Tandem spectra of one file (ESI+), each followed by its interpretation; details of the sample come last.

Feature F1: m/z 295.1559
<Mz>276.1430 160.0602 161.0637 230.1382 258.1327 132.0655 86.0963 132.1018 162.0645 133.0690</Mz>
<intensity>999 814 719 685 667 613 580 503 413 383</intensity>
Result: Likely formula C12H23NO7 ([M+H]+, ion C12H24NO7+). The selected precursor is its M+1 isotope peak. tR 22 s.

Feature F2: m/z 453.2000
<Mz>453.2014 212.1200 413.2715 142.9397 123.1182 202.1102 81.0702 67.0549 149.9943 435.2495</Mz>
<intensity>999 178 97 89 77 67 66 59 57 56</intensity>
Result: Low-mass fragments fit 81.0702 C6H9+, 67.0549 C5H7+. tR 227 s.

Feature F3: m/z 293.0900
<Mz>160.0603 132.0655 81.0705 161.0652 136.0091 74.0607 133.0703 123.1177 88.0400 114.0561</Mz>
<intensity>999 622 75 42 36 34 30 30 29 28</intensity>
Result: Low-mass fragments fit 132.0655 C5H10NO3+, 81.0705 C6H9+. Candidate ion formulas, none certain: C10H18N2O6P+ 0.40. tR 246 s.

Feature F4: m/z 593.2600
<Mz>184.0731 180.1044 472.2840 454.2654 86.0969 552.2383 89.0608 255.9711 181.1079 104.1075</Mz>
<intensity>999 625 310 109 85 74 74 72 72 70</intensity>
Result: Low-mass fragments fit 104.1075 C5H14NO+, 86.0969 C5H12N+. tR 265 s.

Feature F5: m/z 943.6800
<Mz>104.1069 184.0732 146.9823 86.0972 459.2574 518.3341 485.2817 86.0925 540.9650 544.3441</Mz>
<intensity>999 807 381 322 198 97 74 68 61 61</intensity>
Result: Low-mass fragments fit 104.1069 C5H14NO+, 86.0972 C5H12N+. Often a marker: 104.1069 (choline); isomers are possible. tR 309 s.

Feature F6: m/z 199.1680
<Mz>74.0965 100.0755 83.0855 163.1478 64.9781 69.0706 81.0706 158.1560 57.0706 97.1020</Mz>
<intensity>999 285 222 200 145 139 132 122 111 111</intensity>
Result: Neutral losses: 2 H2O to 163.1478. The ion is C12H23O2+. Some main peaks are unassigned, so the spectrum may be mixed. tR 353 s.

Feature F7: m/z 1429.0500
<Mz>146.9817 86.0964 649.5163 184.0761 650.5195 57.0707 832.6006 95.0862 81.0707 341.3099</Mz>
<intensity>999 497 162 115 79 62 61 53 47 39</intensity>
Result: Low-mass fragments fit 95.0862 C7H11+, 86.0964 C5H12N+, 57.0707 C4H9+. tR 355 s.

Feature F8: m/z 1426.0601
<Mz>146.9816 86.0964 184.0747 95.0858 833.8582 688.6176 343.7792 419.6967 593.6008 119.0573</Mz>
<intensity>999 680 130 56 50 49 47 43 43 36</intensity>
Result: Low-mass fragments fit 95.0858 C7H11+, 86.0964 C5H12N+. tR 360 s.

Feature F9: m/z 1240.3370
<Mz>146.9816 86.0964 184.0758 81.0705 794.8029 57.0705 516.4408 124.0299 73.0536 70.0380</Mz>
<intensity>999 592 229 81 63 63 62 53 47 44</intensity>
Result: Low-mass fragments fit 86.0964 C5H12N+, 81.0705 C6H9+, 57.0705 C4H9+. tR 380 s.

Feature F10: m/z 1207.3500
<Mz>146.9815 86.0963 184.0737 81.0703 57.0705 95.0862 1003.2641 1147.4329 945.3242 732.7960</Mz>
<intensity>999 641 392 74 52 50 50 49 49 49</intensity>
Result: Low-mass fragments fit 86.0963 C5H12N+, 81.0703 C6H9+, 57.0705 C4H9+. tR 383 s.

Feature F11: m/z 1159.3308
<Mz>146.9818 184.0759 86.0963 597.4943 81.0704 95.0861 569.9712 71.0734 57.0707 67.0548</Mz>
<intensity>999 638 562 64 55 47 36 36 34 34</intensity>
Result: Low-mass fragments fit 86.0963 C5H12N+, 81.0704 C6H9+. tR 385 s.

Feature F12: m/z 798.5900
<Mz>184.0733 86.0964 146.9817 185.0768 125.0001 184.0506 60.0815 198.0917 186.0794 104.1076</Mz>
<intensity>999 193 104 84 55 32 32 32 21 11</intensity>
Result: Best ion formula, uncertain: C45H83NO8P+. The selected precursor is its M+2 isotope peak. tR 405 s.

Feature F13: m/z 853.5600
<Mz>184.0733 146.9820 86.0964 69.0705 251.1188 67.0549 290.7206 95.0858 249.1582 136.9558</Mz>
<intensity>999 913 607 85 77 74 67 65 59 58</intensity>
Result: Low-mass fragments fit 86.0964 C5H12N+, 69.0705 C5H9+, 67.0549 C5H7+. tR 424 s.

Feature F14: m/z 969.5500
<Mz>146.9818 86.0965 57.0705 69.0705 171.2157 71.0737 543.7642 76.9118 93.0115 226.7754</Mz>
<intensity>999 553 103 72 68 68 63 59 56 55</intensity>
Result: Low-mass fragments fit 86.0965 C5H12N+, 69.0705 C5H9+, 57.0705 C4H9+. Often a marker: 86.0965 (leucine or isoleucine immonium); isomers are possible. tR 457 s.

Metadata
Species: Homo sapiens
Instrument: Q Exactive
Preparation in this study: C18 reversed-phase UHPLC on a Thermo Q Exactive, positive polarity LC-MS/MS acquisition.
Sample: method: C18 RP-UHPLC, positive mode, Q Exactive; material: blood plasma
Project: ONR HumanStudy
Repository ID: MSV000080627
